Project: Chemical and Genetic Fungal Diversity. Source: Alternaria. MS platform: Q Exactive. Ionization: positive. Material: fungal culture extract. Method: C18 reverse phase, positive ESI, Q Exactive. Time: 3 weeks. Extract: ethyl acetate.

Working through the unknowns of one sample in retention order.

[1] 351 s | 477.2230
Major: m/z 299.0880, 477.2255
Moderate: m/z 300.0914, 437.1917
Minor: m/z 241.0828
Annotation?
Best ion formula, uncertain: C27H34NaO6+.
Annotated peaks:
- m/z 299.0880 C15H16NaO5+
- m/z 437.1917 C24H30NaO6+ (C3H4 lost)
- m/z 477.2255 C27H34NaO6+ (precursor)
Chance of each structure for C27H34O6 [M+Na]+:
- CCC=CCCOc1cccc2c(OC(C)=O)c(OCC=C(C)CCC=C(C)C)c(=O)oc12 0.11
- other 0.89

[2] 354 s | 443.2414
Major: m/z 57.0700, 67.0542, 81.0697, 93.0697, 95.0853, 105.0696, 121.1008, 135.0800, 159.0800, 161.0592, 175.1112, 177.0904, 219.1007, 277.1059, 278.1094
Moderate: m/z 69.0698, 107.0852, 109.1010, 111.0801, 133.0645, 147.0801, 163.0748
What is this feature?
By mass alone: 135.0800 C9H11O+, 121.1008 C9H13+, 111.0801 C7H11O+, 109.1010 C8H13+, 107.0852 C8H11+, 105.0696 C8H9+, 95.0853 C7H11+, 93.0697 C7H9+, 81.0697 C6H9+, 69.0698 C5H9+, 67.0542 C5H7+, 57.0700 C4H9+.

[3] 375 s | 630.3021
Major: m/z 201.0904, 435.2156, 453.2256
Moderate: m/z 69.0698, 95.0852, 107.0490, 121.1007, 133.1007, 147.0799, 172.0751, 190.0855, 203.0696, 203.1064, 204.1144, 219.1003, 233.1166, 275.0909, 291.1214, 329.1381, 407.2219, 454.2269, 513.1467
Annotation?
Tentative formulas, best first: C30H49NO11P+ (score 0.52, explains 95%). If C30H49NO11P+: fragment formulas: 453.2256 C27H33O6+, 435.2156 C27H31O5+, 329.1381 C19H21O5+, 291.1214 C16H19O5+, 275.0909 C15H15O5+, 233.1166 C14H17O3+, 219.1003 C13H15O3+, 203.1064 C13H15O2+, 203.0696 C12H11O3+, 201.0904 C13H13O2+, 190.0855 C11H12NO2+, 172.0751 C11H10NO+, 147.0799 C10H11O+, 133.1007 C10H13+, 121.1007 C9H13+, 107.0490 C7H7O+, 95.0852 C7H11+, 69.0698 C5H9+.

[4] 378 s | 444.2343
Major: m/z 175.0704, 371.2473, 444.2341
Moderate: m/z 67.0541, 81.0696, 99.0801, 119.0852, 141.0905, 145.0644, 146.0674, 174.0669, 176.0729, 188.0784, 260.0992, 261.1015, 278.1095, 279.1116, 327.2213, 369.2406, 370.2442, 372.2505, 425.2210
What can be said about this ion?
Best ion formula, uncertain: C23H35NNaO6+. Another ion of the same compound would help confirm this.

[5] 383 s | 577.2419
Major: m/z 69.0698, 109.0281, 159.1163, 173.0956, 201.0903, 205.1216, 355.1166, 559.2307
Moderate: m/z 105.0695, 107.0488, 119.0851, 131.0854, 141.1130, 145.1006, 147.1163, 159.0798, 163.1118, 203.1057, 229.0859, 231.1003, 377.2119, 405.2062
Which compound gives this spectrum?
Best ion formula, uncertain: C33H37O9+. Another ion of the same compound would help confirm this.
Annotated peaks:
- m/z 69.0698 C5H9+
- m/z 105.0695 C8H9+
- m/z 107.0488 C7H7O+
- m/z 109.0281 C6H5O2+
- m/z 119.0851 C9H11+
- m/z 131.0854 C10H11+
- m/z 145.1006 C11H13+
- m/z 147.1163 C11H15+
- m/z 159.0798 C11H11O+
- m/z 159.1163 C12H15+
- m/z 163.1118 C11H15O+
- m/z 173.0956 C12H13O+
- m/z 201.0903 C13H13O2+
- m/z 203.1057 C13H15O2+
- m/z 205.1216 C13H17O2+
- m/z 229.0859 C14H13O3+
- m/z 231.1003 C14H15O3+
- m/z 355.1166 C20H19O6+
- m/z 405.2062 C26H29O4+
- m/z 559.2307 C33H35O8+ (H2O lost)

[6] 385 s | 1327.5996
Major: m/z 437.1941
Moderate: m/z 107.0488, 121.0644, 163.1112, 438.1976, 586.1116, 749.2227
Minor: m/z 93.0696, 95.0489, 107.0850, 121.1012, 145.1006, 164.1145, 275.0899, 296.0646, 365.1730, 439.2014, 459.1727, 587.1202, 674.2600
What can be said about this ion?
By mass alone: 163.1112 C11H15O+, 121.0644 C8H9O+, 107.0488 C7H7O+.

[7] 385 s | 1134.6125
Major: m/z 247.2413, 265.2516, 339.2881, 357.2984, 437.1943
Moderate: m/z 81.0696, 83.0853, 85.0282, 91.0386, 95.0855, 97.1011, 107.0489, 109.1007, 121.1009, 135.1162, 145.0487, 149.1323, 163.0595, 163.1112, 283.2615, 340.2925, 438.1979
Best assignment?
By mass alone: 163.1112 C11H15O+, 149.1323 C11H17+, 135.1162 C10H15+, 121.1009 C9H13+, 109.1007 C8H13+, 107.0489 C7H7O+, 97.1011 C7H13+, 95.0855 C7H11+, 91.0386 C3H7O3+, 85.0282 C4H5O2+, 83.0853 C6H11+, 81.0696 C6H9+.

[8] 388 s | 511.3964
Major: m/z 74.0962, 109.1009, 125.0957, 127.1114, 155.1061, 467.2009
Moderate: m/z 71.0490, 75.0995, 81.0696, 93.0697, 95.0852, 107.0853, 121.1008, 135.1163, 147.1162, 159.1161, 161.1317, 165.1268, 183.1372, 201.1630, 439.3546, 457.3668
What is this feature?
Likely formula C30H54O6 ([M+H]+, ion C30H55O6+).
Annotated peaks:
- m/z 71.0490 C4H7O+
- m/z 81.0696 C6H9+
- m/z 93.0697 C7H9+
- m/z 95.0852 C7H11+
- m/z 107.0853 C8H11+
- m/z 109.1009 C8H13+
- m/z 121.1008 C9H13+
- m/z 125.0957 C8H13O+
- m/z 127.1114 C8H15O+
- m/z 135.1163 C10H15+
- m/z 147.1162 C11H15+
- m/z 155.1061 C9H15O2+
- m/z 159.1161 C12H15+
- m/z 161.1317 C12H17+
- m/z 165.1268 C11H17O+
- m/z 183.1372 C11H19O2+
- m/z 201.1630 C15H21+
- m/z 439.3546 C30H47O2+ (H8O4 lost)
- m/z 457.3668 C30H49O3+ (3 H2O lost)

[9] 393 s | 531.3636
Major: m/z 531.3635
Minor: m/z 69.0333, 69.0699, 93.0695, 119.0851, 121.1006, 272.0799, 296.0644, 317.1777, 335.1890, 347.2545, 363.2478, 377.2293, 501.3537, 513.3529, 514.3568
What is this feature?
Best ion formula, uncertain: C30H52NaO6+.
Annotated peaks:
- m/z 69.0333 C4H5O+
- m/z 69.0699 C5H9+
- m/z 93.0695 C7H9+
- m/z 119.0851 C9H11+
- m/z 121.1006 C9H13+
- m/z 347.2545 C20H36NaO3+
- m/z 377.2293 C20H34NaO5+
- m/z 501.3537 C29H50NaO5+ (CH2O lost)
- m/z 513.3529 C30H50NaO5+ (H2O lost)
- m/z 531.3635 C30H52NaO6+ (precursor)

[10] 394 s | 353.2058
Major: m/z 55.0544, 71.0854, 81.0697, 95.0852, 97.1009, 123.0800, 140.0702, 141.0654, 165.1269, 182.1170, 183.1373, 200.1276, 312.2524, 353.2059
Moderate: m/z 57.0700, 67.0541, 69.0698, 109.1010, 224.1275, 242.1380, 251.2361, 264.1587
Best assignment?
Tentative formulas, best first: C18H29N2O5+ (score 0.66, explains 95%). If C18H29N2O5+: main product ions: 264.1587 C15H22NO3+, 242.1380 C12H20NO4+, 224.1275 C12H18NO3+, 200.1276 C10H18NO3+, 183.1373 C11H19O2+, 182.1170 C10H16NO2+, 165.1269 C11H17O+, 141.0654 C6H9N2O2+, 140.0702 C7H10NO2+, 123.0800 C8H11O+, 109.1010 C8H13+, 97.1009 C7H13+, 95.0852 C7H11+, 81.0697 C6H9+, 71.0854 C5H11+, 69.0698 C5H9+, 67.0541 C5H7+, 57.0700 C4H9+, 55.0544 C4H7+.

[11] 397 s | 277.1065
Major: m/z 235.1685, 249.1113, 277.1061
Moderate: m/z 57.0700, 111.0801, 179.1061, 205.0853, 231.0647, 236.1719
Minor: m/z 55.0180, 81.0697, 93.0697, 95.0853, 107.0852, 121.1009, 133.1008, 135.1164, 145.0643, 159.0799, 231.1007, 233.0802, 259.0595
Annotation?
Best ion formula, uncertain: C15H17O5+.

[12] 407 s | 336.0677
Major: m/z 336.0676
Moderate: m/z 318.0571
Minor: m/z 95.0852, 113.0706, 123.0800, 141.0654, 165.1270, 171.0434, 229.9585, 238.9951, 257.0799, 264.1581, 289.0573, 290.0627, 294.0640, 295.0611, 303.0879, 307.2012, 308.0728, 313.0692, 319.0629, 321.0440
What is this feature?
Losses from the precursor: H2O to 318.0571, CO to 308.0728, CH2O2 to 290.0627. By mass alone: 123.0800 C8H11O+, 113.0706 C5H9N2O+, 95.0852 C7H11+.

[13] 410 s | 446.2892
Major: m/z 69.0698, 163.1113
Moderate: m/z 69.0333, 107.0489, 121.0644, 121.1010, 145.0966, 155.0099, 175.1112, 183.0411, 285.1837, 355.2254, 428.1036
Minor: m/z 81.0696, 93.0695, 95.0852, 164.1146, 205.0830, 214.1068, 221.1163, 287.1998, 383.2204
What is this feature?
Best ion formula, uncertain: C26H40NO5+.
Annotated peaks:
- m/z 69.0333 C4H5O+
- m/z 69.0698 C5H9+
- m/z 81.0696 C6H9+
- m/z 93.0695 C7H9+
- m/z 95.0852 C7H11+
- m/z 107.0489 C7H7O+
- m/z 121.0644 C8H9O+
- m/z 121.1010 C9H13+
- m/z 163.1113 C11H15O+
- m/z 175.1112 C12H15O+
- m/z 214.1068 C10H16NO4+
- m/z 221.1163 C13H17O3+
- m/z 285.1837 C19H25O2+
- m/z 287.1998 C19H27O2+
- m/z 355.2254 C23H31O3+ (C3H9NO2 lost)
- m/z 383.2204 C24H31O4+ (C2H9NO lost)

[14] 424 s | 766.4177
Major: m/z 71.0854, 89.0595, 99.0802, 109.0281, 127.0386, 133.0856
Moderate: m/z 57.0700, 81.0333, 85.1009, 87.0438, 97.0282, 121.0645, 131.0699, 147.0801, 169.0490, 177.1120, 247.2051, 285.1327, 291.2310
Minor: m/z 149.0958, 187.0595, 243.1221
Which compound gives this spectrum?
Best ion formula, uncertain: C36H64NO16+.
Annotated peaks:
- m/z 57.0700 C4H9+
- m/z 71.0854 C5H11+
- m/z 81.0333 C5H5O+
- m/z 85.1009 C6H13+
- m/z 87.0438 C4H7O2+
- m/z 89.0595 C4H9O2+
- m/z 97.0282 C5H5O2+
- m/z 99.0802 C6H11O+
- m/z 109.0281 C6H5O2+
- m/z 121.0645 C8H9O+
- m/z 127.0386 C6H7O3+
- m/z 131.0699 C6H11O3+
- m/z 133.0856 C6H13O3+
- m/z 147.0801 C10H11O+
- m/z 149.0958 C10H13O+
- m/z 169.0490 C8H9O4+
- m/z 177.1120 C8H17O4+
- m/z 187.0595 C8H11O5+
- m/z 243.1221 C12H19O5+
- m/z 247.2051 C17H27O+
- m/z 285.1327 C14H21O6+
- m/z 291.2310 C19H31O2+

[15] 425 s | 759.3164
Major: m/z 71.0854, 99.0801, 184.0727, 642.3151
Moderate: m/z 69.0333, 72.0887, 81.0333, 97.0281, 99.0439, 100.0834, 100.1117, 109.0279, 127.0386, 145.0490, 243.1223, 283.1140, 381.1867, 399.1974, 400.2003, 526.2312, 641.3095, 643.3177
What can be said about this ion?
By mass alone: 145.0490 C6H9O4+, 127.0386 C6H7O3+, 109.0279 C6H5O2+, 100.1117 C6H14N+, 99.0801 C6H11O+, 99.0439 C5H7O2+, 97.0281 C5H5O2+, 81.0333 C5H5O+, 71.0854 C5H11+, 69.0333 C4H5O+.

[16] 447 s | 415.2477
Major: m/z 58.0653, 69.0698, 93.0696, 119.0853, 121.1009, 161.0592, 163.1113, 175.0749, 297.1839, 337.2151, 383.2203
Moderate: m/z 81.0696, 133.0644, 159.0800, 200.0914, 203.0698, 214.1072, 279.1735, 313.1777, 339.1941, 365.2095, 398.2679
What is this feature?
By mass alone: 163.1113 C11H15O+, 121.1009 C9H13+, 119.0853 C9H11+, 93.0696 C7H9+, 81.0696 C6H9+, 69.0698 C5H9+, 58.0653 C3H8N+.

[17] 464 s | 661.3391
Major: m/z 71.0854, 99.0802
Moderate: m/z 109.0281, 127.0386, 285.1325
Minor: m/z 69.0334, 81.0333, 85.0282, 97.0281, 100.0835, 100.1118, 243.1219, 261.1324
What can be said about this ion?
By mass alone: 127.0386 C6H7O3+, 109.0281 C6H5O2+, 100.1118 C6H14N+, 99.0802 C6H11O+, 97.0281 C5H5O2+, 81.0333 C5H5O+, 71.0854 C5H11+. Tentative formulas, best first: C30H54NaO14+ (score 0.14, explains 90%); C32H53O14+ (score 0.08, explains 90%).

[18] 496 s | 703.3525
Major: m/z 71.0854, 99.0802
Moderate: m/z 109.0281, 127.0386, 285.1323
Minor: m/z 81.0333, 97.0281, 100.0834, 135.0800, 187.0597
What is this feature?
By mass alone: 135.0800 C9H11O+, 127.0386 C6H7O3+, 109.0281 C6H5O2+, 99.0802 C6H11O+, 97.0281 C5H5O2+, 81.0333 C5H5O+, 71.0854 C5H11+. Tentative formulas, best first: C34H55O15+ (score 0.43, explains 94%).

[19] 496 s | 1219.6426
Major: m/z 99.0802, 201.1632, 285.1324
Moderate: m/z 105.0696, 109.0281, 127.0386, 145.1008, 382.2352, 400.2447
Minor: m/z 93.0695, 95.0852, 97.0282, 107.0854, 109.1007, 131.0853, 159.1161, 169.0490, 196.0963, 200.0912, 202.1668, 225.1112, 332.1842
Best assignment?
By mass alone: 159.1161 C12H15+, 145.1008 C11H13+, 127.0386 C6H7O3+, 109.0281 C6H5O2+, 107.0854 C8H11+, 105.0696 C8H9+, 99.0802 C6H11O+.

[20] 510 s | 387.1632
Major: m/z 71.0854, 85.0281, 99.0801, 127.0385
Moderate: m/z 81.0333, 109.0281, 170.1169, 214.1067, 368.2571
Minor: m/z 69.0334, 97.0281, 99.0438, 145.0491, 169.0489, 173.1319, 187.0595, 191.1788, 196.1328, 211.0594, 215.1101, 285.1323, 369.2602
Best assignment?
Best ion formula, uncertain: C18H27O9+.
Annotated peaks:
- m/z 71.0854 C5H11+
- m/z 81.0333 C5H5O+
- m/z 85.0281 C4H5O2+
- m/z 97.0281 C5H5O2+
- m/z 99.0438 C5H7O2+
- m/z 99.0801 C6H11O+
- m/z 109.0281 C6H5O2+
- m/z 127.0385 C6H7O3+
- m/z 145.0491 C6H9O4+
- m/z 173.1319 C13H17+
- m/z 187.0595 C8H11O5+
- m/z 191.1788 C14H23+
- m/z 211.0594 C10H11O5+

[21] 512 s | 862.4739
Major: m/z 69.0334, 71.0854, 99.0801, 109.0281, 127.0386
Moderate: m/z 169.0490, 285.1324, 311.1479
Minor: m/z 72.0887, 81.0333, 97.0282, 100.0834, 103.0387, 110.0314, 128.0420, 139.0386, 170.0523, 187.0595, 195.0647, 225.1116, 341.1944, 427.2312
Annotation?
Best ion formula, uncertain: C42H72NO17+.
Annotated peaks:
- m/z 69.0334 C4H5O+
- m/z 71.0854 C5H11+
- m/z 81.0333 C5H5O+
- m/z 97.0282 C5H5O2+
- m/z 99.0801 C6H11O+
- m/z 103.0387 C4H7O3+
- m/z 109.0281 C6H5O2+
- m/z 127.0386 C6H7O3+
- m/z 169.0490 C8H9O4+
- m/z 187.0595 C8H11O5+
- m/z 225.1116 C12H17O4+
- m/z 285.1324 C14H21O6+
- m/z 311.1479 C16H23O6+

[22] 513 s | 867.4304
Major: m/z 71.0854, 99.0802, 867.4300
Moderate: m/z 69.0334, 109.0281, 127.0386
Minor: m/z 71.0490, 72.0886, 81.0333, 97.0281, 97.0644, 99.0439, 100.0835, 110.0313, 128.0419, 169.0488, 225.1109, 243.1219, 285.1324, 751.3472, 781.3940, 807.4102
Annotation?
By mass alone: 127.0386 C6H7O3+, 109.0281 C6H5O2+, 99.0802 C6H11O+, 97.0281 C5H5O2+, 81.0333 C5H5O+, 71.0854 C5H11+, 71.0490 C4H7O+, 69.0334 C4H5O+.
